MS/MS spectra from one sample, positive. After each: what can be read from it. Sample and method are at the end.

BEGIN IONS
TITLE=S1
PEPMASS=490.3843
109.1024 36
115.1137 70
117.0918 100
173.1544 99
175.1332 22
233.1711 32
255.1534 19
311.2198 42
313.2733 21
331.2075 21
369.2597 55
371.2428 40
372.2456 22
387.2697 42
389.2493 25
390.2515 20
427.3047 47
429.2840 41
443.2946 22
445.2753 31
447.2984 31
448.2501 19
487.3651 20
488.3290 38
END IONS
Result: By mass alone: 173.1544 C10H21O2+, 117.0918 C6H13O2+. Formula: undetermined. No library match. Retention 469 s.

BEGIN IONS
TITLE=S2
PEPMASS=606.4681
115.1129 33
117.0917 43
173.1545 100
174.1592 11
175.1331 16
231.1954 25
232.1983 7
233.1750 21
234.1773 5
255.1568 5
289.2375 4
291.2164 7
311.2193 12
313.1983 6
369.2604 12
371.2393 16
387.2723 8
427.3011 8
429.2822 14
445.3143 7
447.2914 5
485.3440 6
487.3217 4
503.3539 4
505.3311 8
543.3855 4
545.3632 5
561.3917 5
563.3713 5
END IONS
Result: By mass alone: 173.1545 C10H21O2+, 117.0917 C6H13O2+. Formula: undetermined. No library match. Retention 509 s.

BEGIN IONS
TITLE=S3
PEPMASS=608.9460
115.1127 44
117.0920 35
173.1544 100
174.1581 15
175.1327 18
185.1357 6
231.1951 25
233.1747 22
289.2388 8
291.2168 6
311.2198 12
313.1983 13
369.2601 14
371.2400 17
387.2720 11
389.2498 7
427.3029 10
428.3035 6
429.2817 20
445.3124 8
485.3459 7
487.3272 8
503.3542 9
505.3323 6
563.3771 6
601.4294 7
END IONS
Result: By mass alone: 173.1544 C10H21O2+, 117.0920 C6H13O2+, 115.1127 C7H15O+. Formula: undetermined. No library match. Retention 509 s.

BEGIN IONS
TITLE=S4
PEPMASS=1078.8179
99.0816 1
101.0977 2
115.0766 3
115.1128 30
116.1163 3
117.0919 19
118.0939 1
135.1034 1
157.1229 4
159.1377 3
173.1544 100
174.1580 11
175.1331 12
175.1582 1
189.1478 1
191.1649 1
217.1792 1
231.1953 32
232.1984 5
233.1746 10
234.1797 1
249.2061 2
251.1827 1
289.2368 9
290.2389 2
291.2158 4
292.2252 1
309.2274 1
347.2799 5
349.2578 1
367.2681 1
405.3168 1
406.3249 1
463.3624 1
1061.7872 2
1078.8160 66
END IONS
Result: By mass alone: 173.1544 C10H21O2+, 117.0919 C6H13O2+, 115.1128 C7H15O+. Formula: undetermined. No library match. Retention 491 s.

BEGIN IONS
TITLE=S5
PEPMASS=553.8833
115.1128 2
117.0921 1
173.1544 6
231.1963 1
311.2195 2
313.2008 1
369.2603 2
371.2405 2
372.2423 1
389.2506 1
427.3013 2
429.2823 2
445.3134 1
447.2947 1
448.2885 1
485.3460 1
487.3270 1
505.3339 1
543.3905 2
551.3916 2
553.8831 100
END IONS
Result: By mass alone: 173.1544 C10H21O2+, 117.0921 C6H13O2+, 115.1128 C7H15O+. Formula: undetermined. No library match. Retention 491 s.

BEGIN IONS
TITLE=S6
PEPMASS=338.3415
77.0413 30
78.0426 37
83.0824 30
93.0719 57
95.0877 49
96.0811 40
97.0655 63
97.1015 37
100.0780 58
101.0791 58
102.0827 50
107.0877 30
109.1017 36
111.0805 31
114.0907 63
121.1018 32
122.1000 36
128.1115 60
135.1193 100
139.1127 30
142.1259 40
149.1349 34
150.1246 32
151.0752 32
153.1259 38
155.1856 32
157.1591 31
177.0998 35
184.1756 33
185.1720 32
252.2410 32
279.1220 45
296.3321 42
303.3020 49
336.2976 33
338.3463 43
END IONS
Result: Ion formula probably C22H44NO+. Much of the strong signal is not assigned to this ion. Retention 499 s.

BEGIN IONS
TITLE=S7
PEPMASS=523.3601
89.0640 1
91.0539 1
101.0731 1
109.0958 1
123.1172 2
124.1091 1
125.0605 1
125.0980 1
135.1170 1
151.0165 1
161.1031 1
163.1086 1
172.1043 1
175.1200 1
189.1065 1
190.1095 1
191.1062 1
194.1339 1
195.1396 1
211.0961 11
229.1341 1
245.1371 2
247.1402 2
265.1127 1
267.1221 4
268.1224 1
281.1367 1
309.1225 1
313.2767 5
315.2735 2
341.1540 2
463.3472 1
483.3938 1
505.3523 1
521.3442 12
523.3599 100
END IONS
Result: The ion is C28H52NaO7+. This scan alone may not settle the call. Retention 463 s.

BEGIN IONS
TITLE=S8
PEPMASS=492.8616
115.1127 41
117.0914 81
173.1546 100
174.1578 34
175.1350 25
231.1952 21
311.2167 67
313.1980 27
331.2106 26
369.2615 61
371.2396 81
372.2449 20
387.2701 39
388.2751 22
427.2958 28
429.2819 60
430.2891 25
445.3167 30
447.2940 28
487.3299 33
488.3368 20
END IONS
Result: By mass alone: 173.1546 C10H21O2+, 117.0914 C6H13O2+, 115.1127 C7H15O+. Formula: undetermined. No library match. Retention 470 s.

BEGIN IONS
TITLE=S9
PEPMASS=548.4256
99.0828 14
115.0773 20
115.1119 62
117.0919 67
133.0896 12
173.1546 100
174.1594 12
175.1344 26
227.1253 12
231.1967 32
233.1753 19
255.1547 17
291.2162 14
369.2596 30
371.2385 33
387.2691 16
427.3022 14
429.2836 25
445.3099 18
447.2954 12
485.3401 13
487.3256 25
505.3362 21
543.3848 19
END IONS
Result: By mass alone: 173.1546 C10H21O2+, 117.0919 C6H13O2+. Formula: undetermined. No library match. Retention 489 s.

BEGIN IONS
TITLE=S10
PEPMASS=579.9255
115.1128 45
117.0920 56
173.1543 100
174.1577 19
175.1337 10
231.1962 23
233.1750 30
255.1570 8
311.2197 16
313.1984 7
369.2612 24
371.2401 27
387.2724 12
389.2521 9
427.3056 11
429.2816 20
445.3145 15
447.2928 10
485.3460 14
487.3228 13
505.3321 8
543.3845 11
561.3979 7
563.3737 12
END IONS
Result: By mass alone: 173.1543 C10H21O2+, 117.0920 C6H13O2+, 115.1128 C7H15O+. Formula: undetermined. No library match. Retention 500 s.

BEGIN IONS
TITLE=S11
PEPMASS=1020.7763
99.0819 1
101.0977 2
115.0767 3
115.1131 36
116.1159 7
117.0922 25
118.0933 1
135.1024 1
157.1229 3
159.1384 3
173.1545 100 C10H21O2+
174.1576 9
175.1337 8 C9H19O3+
175.1599 1
176.1364 1
191.1646 1
217.1775 1
231.1957 30 C13H27O3+
232.1992 4
233.1744 10 C12H25O4+
234.1763 1
249.2065 3
251.1852 2
289.2373 8 C16H33O4+
290.2377 1
291.2151 3
309.2267 2
347.2755 3
405.3181 1
407.2982 1
561.3677 1
1003.7444 2
1020.7748 54 C52H110NO17+ (precursor)
END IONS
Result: Ion formula probably C52H110NO17+. Retention 482 s.
Structure candidates for C52H106O17 [M+NH4]+, most likely first: CCCCOCC(C)OCC(C)OCC(C)OCC(C)OCC(C)OCC(C)OCC(C)OCC(C)OCC(C)OCC(C)OCC(C)OCC(C)OCC(C)OCC(C)OCC(C)OCC(C)O (0.48); not listed (0.52)

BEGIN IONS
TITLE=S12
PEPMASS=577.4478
115.0760 7 C6H11O2+
115.1125 37 C7H15O+
117.0919 53 C6H13O2+
118.0968 6
157.1228 5 C9H17O2+
173.1545 100 C10H21O2+
174.1581 10
175.1334 26 C9H19O3+
231.1949 20 C13H27O3+
233.1744 20 C12H25O4+
289.2375 6 C16H33O4+
291.2166 10 C15H31O5+
311.2198 15 C18H31O4+
313.1965 7 C24H25+
369.2620 14 C21H37O5+
371.2405 23 C20H35O6+
387.2724 7 C21H39O6+ (C14H22 lost)
389.2492 5
427.3033 10 C24H43O6+ (C11H18 lost)
429.2822 14
445.3114 5
447.2909 8
485.3438 6
487.3235 11
503.3572 7
505.3351 8
543.3853 9
545.3642 6
563.3770 9
END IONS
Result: Ion formula probably C35H61O6+. This scan alone may not settle the call. Retention 500 s.

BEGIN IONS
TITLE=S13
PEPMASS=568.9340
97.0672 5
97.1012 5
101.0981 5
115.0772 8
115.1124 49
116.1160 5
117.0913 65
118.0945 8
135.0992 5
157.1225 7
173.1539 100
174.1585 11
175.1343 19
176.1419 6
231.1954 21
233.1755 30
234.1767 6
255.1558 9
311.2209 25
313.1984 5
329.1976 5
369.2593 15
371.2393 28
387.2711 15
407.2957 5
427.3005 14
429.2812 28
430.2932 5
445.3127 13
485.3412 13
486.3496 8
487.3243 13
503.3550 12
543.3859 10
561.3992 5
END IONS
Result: By mass alone: 115.1124 C7H15O+, 97.1012 C7H13+. Formula: undetermined. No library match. Retention 500 s.

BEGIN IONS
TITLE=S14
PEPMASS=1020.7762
97.1057 2
101.0968 2
115.0766 2
115.1128 37 C7H15O+
116.1156 5
117.0919 17 C6H13O2+
118.0939 2
157.1239 2
159.1398 5
173.1545 100 C10H21O2+
174.1573 14
175.1327 14 C9H19O3+
193.1208 2
215.1657 3
217.1790 3
231.1949 35 C13H27O3+
232.1996 3
233.1742 11 C12H25O4+
249.2081 3
251.1871 3
289.2382 11 C16H33O4+
291.2172 5 C15H31O5+
347.2794 4
348.2801 2
349.2547 4
367.2710 2
405.3176 3
407.3018 1
425.3032 2
463.3611 2
505.3522 2
506.3472 3
587.5451 2
1003.7491 3
1005.7385 2
1020.7745 58 C52H110NO17+ (precursor)
END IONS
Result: Ion formula probably C52H110NO17+. Retention 478 s.
Structure candidates for C52H106O17 [M+NH4]+, most likely first: CCCCOCC(C)OCC(C)OCC(C)OCC(C)OCC(C)OCC(C)OCC(C)OCC(C)OCC(C)OCC(C)OCC(C)OCC(C)OCC(C)OCC(C)OCC(C)OCC(C)O (0.48); not listed (0.52)

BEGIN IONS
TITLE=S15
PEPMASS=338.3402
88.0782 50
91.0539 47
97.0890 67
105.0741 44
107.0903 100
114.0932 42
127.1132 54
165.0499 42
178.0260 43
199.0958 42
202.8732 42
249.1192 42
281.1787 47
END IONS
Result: Ion formula probably C22H44NO+. This scan alone may not settle the call. Much of the strong signal is not assigned to this ion. Retention 498 s.

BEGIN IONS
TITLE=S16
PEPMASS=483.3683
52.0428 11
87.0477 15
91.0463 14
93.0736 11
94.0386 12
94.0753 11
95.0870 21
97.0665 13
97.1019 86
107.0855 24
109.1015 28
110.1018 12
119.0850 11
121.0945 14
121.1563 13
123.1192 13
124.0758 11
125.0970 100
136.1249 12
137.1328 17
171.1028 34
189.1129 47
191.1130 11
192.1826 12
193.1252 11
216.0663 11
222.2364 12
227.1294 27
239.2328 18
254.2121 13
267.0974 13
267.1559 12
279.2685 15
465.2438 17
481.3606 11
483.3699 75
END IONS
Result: Ion formula probably C28H51O6+. Possibly formed in the source. Retention 465 s.

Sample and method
Organism: Homo sapiens
Acquired on: maXis
Preparation in this study: Skin sampled with 50% ethanol-soaked cotton swabs, extracted with 100% methanol, internal standards sulfamethizole and sulfachloropyridazine; reverse-phase C18 LC-MS, ESI positive, maXis Impact HD.
Time: lab visit
Method: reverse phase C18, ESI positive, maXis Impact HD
Treatment: immunosuppressant therapy after organ transplant
Extract: methanol 100%
Material: hand skin swab
Side: Left
Clinical group: transplant recipients, chronic illness
Project: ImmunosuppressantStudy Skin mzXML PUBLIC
